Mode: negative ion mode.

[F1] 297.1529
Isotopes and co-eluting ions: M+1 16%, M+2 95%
25-100%	297.1526 [C16H25O3S- (precursor)]
0-5%	235.1701 [C15H23O2- (CH2OS lost)] 183.0125 [C8H7O3S- (C8H18 lost)] 171.1021 [C9H15O3- (C7H10S lost)]
Call: C16H25O3S-; most likely C16H26O3S as [M-H]-. No structure assigned. A better scan would help confirm this. Retention 1.2 min. Energy setting: 21.5.
Possible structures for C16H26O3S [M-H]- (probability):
- 4-decylbenzenesulfonic acid, CCCCCCCCCCc1ccc(S(=O)(=O)O)cc1: 0.09
- 2-decylbenzenesulfonic acid, CCCCCCCCCCc1ccccc1S(=O)(=O)O: 0.08
- none of these: 0.83

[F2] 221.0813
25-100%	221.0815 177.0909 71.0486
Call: The ion is C12H13O4-. A better scan would help confirm this. The spectrum may be mixed. Retention 1.2 min. Energy setting: 21.5.

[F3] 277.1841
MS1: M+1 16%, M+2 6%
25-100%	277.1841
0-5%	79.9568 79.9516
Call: Ion formula probably C14H29O3S-. A better scan would help confirm this. Retention 1.2 min. Energy setting: 21.5.
Possible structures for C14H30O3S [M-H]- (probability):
- tetradecane-1-sulfonic acid, CCCCCCCCCCCCCCS(=O)(=O)O: 0.22
- none of these: 0.78

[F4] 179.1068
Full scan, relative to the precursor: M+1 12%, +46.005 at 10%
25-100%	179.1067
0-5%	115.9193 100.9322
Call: Reads as inorganic or metal-containing ion. A better scan would help confirm this. Retention 1.2 min. Energy setting: 21.5.

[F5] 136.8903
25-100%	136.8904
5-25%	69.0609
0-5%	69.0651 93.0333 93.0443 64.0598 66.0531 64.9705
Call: Reads as inorganic or metal-containing ion. A better scan would help confirm this. Retention 1.2 min. Energy setting: 21.5.

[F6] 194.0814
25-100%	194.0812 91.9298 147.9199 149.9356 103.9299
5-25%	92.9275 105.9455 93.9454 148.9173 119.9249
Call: Reads as inorganic or metal-containing ion. The spectrum may be mixed. Retention 1.2 min. Energy setting: 21.5.

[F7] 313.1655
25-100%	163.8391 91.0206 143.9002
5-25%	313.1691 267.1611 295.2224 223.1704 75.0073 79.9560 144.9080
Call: Ion formula probably C16H25O6-. The spectrum may be mixed. Retention 1.2 min. Energy setting: 21.5.

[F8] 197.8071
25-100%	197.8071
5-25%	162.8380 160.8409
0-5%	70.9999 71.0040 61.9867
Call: Reads as inorganic or metal-containing ion. A better scan would help confirm this. Retention 1.2 min. Energy setting: 21.5.

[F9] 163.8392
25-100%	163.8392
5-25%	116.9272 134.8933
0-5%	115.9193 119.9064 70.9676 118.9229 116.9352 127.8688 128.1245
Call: Reads as inorganic or metal-containing ion. Retention 1.2 min. Energy setting: 21.5.

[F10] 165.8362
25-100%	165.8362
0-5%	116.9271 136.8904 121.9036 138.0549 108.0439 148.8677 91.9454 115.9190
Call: Reads as inorganic or metal-containing ion. Retention 1.2 min. Energy setting: 21.5.

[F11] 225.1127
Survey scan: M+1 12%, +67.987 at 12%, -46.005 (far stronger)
25-100%	179.1067 [C11H15O2- (CH2O2 lost)]
5-25%	181.1584
0-5%	192.8897 225.1129 [C12H17O4- (precursor)]
Call: Ion formula probably C12H17O4-. A better scan would help confirm this. Retention 1.2 min. Energy setting: 21.5.

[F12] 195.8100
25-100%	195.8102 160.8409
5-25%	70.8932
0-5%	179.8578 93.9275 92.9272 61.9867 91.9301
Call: Reads as inorganic or metal-containing ion. Retention 1.2 min. Energy setting: 21.5.

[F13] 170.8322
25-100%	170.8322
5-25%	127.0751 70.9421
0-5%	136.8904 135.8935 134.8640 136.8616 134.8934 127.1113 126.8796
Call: Reads as inorganic or metal-containing ion. Retention 1.2 min. Energy setting: 21.5.

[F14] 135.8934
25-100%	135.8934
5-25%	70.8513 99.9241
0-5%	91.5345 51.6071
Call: Reads as inorganic or metal-containing ion. A better scan would help confirm this. Retention 1.2 min. Energy setting: 21.5.

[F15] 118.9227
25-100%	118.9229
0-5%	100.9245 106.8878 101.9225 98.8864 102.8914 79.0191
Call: Reads as inorganic or metal-containing ion. The spectrum may be mixed. Retention 1.2 min. Energy setting: 21.5.

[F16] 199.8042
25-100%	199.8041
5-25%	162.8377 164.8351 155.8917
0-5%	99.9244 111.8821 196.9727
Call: Reads as inorganic or metal-containing ion. A better scan would help confirm this. Retention 1.2 min. Energy setting: 21.5.

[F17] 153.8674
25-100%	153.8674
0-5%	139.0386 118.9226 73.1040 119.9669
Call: Reads as inorganic or metal-containing ion. A better scan would help confirm this. Retention 1.2 min. Energy setting: 21.5.

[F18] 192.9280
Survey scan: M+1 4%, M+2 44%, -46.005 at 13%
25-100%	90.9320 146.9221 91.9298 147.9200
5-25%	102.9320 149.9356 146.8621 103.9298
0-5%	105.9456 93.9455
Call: Reads as inorganic or metal-containing ion. Retention 1.2 min. Energy setting: 21.5.

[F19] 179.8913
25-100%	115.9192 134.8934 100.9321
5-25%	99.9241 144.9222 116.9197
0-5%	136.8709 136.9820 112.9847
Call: Reads as inorganic or metal-containing ion. The spectrum may be mixed. Retention 1.2 min. Energy setting: 21.5.

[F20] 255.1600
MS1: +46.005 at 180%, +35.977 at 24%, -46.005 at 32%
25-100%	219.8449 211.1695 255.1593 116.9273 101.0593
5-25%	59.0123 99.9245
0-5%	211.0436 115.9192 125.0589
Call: Ion formula probably C14H23O4-. Retention 1.2 min. Energy setting: 21.5.

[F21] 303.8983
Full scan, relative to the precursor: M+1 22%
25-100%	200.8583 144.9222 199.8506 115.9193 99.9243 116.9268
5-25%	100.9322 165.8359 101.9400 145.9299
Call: Reads as inorganic or metal-containing ion. Retention 1.2 min. Energy setting: 21.5.

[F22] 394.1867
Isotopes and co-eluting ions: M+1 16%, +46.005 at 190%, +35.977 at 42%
25-100%	334.1659 [C18H24NO5- (C2H4O2 lost)]
5-25%	394.1850 [C20H28NO7- (precursor)]
0-5%	294.1707 [C16H24NO4- (C4H4O3 lost)] 112.0025 225.9979 358.0872
Call: Ion formula probably C20H28NO7-. Another ion of the same compound would help confirm this. Retention 1.2 min. Energy setting: 21.5.

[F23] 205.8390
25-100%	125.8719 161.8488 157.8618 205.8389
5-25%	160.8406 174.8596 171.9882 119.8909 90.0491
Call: Reads as inorganic or metal-containing ion. Retention 1.3 min. Energy setting: 21.5.

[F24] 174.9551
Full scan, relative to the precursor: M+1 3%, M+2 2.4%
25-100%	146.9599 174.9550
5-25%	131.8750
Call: Reads as inorganic or metal-containing ion. Retention 1.3 min. Energy setting: 21.5.

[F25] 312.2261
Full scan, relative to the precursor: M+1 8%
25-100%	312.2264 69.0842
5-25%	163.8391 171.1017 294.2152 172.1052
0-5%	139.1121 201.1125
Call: The ion is C18H31O4-. The selected precursor is its M+1 isotope peak. Retention 1.3 min. Energy setting: 21.5.

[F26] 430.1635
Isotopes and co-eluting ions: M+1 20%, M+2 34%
25-100%	334.1659 [C18H24NO5- (C2H5ClO2 lost)] 394.1864 [C20H28NO7- (HCl lost)]
5-25%	430.1648 [C20H29ClNO7- (precursor)] 393.1012 395.1058
0-5%	136.8914
Call: Ion formula probably C20H29ClNO7-. Another ion of the same compound would help confirm this. Retention 1.3 min. Energy setting: 21.5.

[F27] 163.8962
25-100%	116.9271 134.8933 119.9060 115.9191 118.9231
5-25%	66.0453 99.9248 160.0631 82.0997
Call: Reads as inorganic or metal-containing ion. The spectrum may be mixed. Retention 1.3 min. Energy setting: 21.5.

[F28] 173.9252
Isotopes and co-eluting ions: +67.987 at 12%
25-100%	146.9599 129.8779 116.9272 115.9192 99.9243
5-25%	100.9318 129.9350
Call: Reads as inorganic or metal-containing ion. Retention 1.3 min. Energy setting: 21.5.

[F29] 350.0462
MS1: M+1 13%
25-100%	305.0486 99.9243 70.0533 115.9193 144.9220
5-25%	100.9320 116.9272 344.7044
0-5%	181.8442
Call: Reads as inorganic or metal-containing ion. Retention 1.3 min. Energy setting: 21.5.

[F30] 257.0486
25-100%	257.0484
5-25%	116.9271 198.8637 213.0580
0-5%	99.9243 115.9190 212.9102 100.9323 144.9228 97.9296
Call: Reads as inorganic or metal-containing ion. Retention 1.3 min. Energy setting: 21.5.

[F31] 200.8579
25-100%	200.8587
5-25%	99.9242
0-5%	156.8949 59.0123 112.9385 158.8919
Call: Reads as inorganic or metal-containing ion. A better scan would help confirm this. The spectrum may be mixed. Retention 1.3 min. Energy setting: 21.5.

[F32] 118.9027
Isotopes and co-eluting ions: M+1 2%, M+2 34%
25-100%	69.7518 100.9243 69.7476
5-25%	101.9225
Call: Reads as inorganic or metal-containing ion. A better scan would help confirm this. Retention 1.3 min. Energy setting: 21.5.

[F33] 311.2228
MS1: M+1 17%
25-100%	311.2227 [C18H31O4- (precursor)]
5-25%	171.1015 [C9H15O3- (C9H16O lost)] 293.2121 [C18H29O3- (H2O lost)]
0-5%	201.1127 [C10H17O4- (C8H14 lost)] 139.1115 275.2012 [C18H27O2- (2 H2O lost)] 185.1172 [C10H17O3- (C8H14O lost)] 211.1333 [C12H19O3- (C6H12O lost)] 183.0128
Call: C18H31O4-; most likely C18H32O4 as [M-H]-. No structure assigned. A better scan would help confirm this. Retention 1.3 min. Energy setting: 21.5.

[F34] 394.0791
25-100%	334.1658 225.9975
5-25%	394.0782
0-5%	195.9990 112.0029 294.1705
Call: C18H12N5O6-; most likely C18H13N5O6 as [M-H]-. No structure assigned. Some main peaks are unassigned, so the spectrum may be mixed. The spectrum may be mixed. Retention 1.3 min. Energy setting: 21.5.

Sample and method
Source: Solanum lycopersicum
Acquired on: Thermo Q Exactive Plus Orbitrap
Study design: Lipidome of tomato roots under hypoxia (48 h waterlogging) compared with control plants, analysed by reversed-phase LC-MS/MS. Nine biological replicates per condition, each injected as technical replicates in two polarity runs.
Method: C30 reversed phase, negative mode
Material: roots
Strain: Moneymaker
Treatment: control (no waterlogging)
Extract: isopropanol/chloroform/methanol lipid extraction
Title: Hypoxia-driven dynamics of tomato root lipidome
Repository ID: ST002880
